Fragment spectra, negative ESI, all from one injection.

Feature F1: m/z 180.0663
{"ions": [[41.9948, 85], [59.0122, 999, "C2H3O2- (loss of C7H7NO)"], [60.0145, 207], [61.9846, 122], [72.0075, 85, "C2H2NO2- (loss of C7H8O)"], [93.0306, 85], [109.0282, 122, "C6H5O2- (loss of C3H5NO)"], [119.0445, 122]]}
Identity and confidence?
C9H10NO3-; most likely C9H11NO3 as [M-H]-. No structure assigned.

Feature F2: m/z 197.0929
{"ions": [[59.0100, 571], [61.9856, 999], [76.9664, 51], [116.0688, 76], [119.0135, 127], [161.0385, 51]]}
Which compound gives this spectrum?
Best ion formula, uncertain: C9H13N2O3-. Much of the strong signal is not assigned to this ion.

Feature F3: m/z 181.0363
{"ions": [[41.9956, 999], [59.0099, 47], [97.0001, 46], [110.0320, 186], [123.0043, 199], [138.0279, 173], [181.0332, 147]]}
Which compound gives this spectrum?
Ion formula C6H5N4O3-; adduct and structure open. Much of the strong signal is not assigned to this ion.

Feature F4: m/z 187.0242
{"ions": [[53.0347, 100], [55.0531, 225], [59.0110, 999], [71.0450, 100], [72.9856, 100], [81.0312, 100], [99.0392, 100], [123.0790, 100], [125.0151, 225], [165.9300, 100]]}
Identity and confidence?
Best ion formula, uncertain: C7H7O6-. Much of the strong signal is not assigned to this ion.

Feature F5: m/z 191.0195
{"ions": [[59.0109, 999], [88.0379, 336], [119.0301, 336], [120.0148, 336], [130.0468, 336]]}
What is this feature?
Best ion formula, uncertain: C6H7O7-. Much of the strong signal is not assigned to this ion.

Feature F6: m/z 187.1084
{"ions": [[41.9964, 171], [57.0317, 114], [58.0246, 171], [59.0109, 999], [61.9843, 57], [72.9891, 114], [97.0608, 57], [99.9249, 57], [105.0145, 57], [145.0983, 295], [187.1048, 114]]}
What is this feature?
C8H15N2O3-; most likely C8H16N2O3 as [M-H]-. No structure assigned. Much of the strong signal is not assigned to this ion.

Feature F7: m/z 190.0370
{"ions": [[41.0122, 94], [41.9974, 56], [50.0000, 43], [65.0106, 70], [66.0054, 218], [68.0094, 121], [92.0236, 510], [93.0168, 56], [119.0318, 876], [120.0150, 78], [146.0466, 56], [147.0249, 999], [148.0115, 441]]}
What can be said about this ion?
Best ion formula, uncertain: C7H4N5O2-. The call may need more than this one scan. Much of the strong signal is not assigned to this ion.

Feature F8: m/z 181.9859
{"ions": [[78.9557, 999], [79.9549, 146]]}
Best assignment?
Ranked ion formulas (unconfirmed): C6H4N3S2- (44% of fragment height). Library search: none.

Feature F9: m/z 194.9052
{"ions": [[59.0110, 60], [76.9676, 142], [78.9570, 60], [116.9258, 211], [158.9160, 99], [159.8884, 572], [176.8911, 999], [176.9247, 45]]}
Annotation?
Reads as inorganic or metal-containing ion.

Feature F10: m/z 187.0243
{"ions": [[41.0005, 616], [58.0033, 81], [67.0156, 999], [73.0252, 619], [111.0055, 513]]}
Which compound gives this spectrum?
C7H7O6-; most likely C7H8O6 as [M-H]-. No structure assigned. Much of the strong signal is not assigned to this ion.

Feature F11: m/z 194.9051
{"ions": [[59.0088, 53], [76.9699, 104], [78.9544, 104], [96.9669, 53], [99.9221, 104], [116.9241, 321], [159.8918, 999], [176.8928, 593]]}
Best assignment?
Reads as inorganic or metal-containing ion.

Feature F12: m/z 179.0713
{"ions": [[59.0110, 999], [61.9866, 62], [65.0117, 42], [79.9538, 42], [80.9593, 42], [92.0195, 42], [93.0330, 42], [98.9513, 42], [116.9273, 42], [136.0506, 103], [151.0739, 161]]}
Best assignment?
Ion formula C10H11O3-; adduct and structure open. Much of the strong signal is not assigned to this ion.

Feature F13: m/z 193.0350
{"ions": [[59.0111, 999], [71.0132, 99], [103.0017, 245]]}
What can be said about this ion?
C6H9O7-; most likely C6H10O7 as [M-H]-. No structure assigned. Much of the strong signal is not assigned to this ion.

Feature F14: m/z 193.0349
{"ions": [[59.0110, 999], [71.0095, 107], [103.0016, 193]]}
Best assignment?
C6H9O7-; most likely C6H10O7 as [M-H]-. No structure assigned. Much of the strong signal is not assigned to this ion.

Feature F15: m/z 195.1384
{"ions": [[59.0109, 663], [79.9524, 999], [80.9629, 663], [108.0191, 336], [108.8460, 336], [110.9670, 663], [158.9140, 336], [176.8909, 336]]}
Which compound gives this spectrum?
Best ion formula, uncertain: C12H19O2-. Much of the strong signal is not assigned to this ion.

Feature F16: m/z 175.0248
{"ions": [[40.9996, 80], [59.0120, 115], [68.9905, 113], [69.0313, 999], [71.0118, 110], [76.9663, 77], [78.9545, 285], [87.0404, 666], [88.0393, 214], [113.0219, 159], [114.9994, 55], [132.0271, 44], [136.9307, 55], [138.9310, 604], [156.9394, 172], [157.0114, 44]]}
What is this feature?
Tentatively Tricarballylic acid, O=C(O)CC(CC(=O)O)C(=O)O (C6H8O6, [M-H]-). Much of the strong signal is not assigned to this ion.

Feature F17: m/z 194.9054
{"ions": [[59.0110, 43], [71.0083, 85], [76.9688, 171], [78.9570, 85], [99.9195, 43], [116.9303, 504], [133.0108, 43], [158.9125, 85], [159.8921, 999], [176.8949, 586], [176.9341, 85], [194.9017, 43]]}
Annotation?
Reads as inorganic or metal-containing ion.

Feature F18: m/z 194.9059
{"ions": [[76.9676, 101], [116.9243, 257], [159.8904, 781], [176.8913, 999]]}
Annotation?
Reads as inorganic or metal-containing ion.

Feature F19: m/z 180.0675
{"ions": [[65.0004, 103], [77.0364, 283], [92.0477, 590], [104.0478, 90], [120.0425, 53], [133.0139, 99], [148.0386, 999, "C8H6NO2- (loss of CH4O)"]]}
Identity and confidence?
C9H10NO3-; most likely C9H11NO3 as [M-H]-. No structure assigned.
